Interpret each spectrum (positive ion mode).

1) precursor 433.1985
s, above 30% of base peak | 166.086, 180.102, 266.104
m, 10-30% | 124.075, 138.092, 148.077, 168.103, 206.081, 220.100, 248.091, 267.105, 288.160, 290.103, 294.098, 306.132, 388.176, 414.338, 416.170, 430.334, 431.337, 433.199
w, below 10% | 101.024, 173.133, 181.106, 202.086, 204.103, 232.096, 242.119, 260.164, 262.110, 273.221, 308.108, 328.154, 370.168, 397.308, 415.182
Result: Losses from the precursor: CH3NO to 388.176. Small ions: 173.133 C13H17+, 138.092 C8H12NO+, 101.024 C4H5O3+. Formula candidates: C22H29N2O7+ (75% of fragment height). Top candidate: [M+H]+ of C22H28N2O7. RT 3.8 min.

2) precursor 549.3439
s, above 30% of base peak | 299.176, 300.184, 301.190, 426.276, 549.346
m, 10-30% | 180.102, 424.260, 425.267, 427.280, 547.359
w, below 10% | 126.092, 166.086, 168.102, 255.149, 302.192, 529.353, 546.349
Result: Likely formula C32H44N4O4 ([M+H]+, ion C32H45N4O4+). Class: Tetrapyrroles and derivatives. A better scan would help confirm this. RT 4.1 min.

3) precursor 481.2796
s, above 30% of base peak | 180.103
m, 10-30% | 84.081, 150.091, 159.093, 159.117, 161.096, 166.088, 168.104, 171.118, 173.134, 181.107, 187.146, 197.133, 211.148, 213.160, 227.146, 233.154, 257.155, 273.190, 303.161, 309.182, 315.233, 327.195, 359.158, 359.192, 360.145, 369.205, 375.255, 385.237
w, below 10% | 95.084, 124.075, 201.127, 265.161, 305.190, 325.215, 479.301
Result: Small ions: 171.118 C13H15+, 159.117 C12H15+, 84.081 C5H10N+. RT 3.7 min.

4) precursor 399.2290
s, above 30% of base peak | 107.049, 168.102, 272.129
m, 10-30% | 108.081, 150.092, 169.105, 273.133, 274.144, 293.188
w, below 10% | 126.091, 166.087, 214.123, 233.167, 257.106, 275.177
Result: Likely formula C23H30N2O4 ([M+H]+, ion C23H31N2O4+). A better scan would help confirm this. RT 4.0 min.

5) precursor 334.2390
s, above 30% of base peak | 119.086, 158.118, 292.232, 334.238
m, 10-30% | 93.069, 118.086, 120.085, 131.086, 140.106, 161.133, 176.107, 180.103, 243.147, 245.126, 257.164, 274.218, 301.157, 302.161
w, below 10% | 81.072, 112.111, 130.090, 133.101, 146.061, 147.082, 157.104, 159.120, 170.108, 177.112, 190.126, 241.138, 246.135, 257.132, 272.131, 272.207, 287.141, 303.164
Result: Losses from the precursor: C2H4O2 to 274.218. Ion formula probably C20H32NO3+. A better scan would help confirm this. RT 3.8 min.

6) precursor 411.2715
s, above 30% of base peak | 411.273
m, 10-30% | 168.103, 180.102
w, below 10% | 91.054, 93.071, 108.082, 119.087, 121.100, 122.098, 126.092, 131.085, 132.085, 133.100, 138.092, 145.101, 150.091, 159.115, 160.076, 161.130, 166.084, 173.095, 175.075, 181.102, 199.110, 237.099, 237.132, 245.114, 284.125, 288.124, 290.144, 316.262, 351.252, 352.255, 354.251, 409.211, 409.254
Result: Small ions: 145.101 C11H13+, 126.092 C7H12NO+, 91.054 C7H7+. RT 3.9 min.

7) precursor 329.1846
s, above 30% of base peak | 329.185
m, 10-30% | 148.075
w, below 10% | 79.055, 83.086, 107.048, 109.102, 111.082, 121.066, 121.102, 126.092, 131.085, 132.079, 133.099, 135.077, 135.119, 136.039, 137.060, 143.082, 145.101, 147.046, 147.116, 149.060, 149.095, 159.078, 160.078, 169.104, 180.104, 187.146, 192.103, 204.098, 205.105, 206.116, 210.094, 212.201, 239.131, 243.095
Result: Ion formula probably C17H26N2NaO3+. A better scan would help confirm this. RT 3.9 min.

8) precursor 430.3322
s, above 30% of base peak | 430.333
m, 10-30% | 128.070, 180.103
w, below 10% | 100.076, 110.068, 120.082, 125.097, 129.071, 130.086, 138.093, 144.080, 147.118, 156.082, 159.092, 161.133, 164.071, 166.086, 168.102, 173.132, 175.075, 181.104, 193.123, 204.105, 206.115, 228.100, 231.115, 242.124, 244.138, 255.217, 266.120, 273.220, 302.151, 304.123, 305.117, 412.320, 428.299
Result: Losses from the precursor: H2O to 412.320. Ion formula probably C27H44NO3+. RT 3.7 min.

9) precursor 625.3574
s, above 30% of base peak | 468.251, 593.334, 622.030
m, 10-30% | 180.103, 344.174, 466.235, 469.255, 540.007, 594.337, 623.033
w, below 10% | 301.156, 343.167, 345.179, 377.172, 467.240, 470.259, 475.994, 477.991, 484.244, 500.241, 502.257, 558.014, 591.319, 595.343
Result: Likely formula C34H48N4O7 ([M+H]+, ion C34H49N4O7+). RT 3.7 min.

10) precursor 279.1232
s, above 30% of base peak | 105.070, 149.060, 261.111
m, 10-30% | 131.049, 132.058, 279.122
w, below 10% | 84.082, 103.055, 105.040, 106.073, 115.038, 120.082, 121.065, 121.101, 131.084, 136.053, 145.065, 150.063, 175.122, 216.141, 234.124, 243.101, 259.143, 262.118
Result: Losses from the precursor: H2O to 261.111. Likely formula C15H18O5 ([M+H]+, ion C15H19O5+). RT 3.7 min.
Candidates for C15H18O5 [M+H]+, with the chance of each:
CC(CC(=O)CC(C)c1ccc(C(=O)O)cc1)C(=O)O (in silico), p=0.15
other, p=0.85

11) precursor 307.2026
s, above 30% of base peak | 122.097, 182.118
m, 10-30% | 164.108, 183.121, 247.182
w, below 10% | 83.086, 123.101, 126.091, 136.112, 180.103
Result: Losses from the precursor: C2H4O2 to 247.182. Ion formula probably C17H27N2O3+. RT 3.8 min.

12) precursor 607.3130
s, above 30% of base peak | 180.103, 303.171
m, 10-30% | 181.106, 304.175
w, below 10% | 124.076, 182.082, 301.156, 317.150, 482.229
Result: Likely formula C33H42N4O7 ([M+H]+, ion C33H43N4O7+). Class: Tetrapyrroles and derivatives. RT 3.8 min.

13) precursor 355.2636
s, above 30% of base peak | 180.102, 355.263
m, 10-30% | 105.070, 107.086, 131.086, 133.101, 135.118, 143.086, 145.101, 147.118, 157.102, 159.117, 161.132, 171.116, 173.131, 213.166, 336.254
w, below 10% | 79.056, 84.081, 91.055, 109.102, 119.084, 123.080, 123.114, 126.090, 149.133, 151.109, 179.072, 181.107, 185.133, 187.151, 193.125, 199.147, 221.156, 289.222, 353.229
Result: Composition C24H35O2+; not identified further. A better scan would help confirm this. RT 4.1 min.

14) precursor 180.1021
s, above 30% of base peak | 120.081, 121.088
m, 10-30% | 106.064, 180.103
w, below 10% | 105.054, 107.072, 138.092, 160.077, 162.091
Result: Ion formula probably C10H14NO2+. A better scan would help confirm this. RT 3.7 min.

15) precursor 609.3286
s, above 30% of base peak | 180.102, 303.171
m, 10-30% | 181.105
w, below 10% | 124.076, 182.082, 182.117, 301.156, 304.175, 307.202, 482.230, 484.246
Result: Likely formula C33H44N4O7 ([M+H]+, ion C33H45N4O7+). Class: Tetrapyrroles and derivatives. RT 3.9 min.
Candidates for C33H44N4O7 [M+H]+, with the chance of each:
CCC1=C(C)C(Cc2[nH]c(Cc3[nH]c(CC4NC(=O)C(C)=C4CCO)c(C)c3CCC(=O)O)c(CCC(=O)O)c2C)NC1=O, p=0.30
CC=C1C(=O)NC(Cc2[nH]c(Cc3[nH]c(=CC4NC(=O)C(C)C4CC)c(=CO)c3CCC(=O)O)c(CCC(=O)O)c2C)C1C, p=0.04
CCC1C(=O)NC(Cc2[nH]c(Cc3[nH]c(C=C4NC(=O)C(C)C4CC)c(C)c3CCC(=O)O)c(CCC(=O)O)c2C)C1=CO, p=0.04
other, p=0.62

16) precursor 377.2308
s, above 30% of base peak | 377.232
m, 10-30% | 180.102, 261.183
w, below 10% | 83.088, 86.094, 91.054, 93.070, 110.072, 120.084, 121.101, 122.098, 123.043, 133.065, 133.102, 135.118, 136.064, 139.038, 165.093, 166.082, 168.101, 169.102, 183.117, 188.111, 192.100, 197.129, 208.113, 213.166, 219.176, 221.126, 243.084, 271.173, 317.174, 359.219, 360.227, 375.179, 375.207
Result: Losses from the precursor: H2O to 359.219. Ion formula probably C20H34NaO5+. RT 3.9 min.

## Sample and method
Species: Homo sapiens
Acquired on: maXis
Sample: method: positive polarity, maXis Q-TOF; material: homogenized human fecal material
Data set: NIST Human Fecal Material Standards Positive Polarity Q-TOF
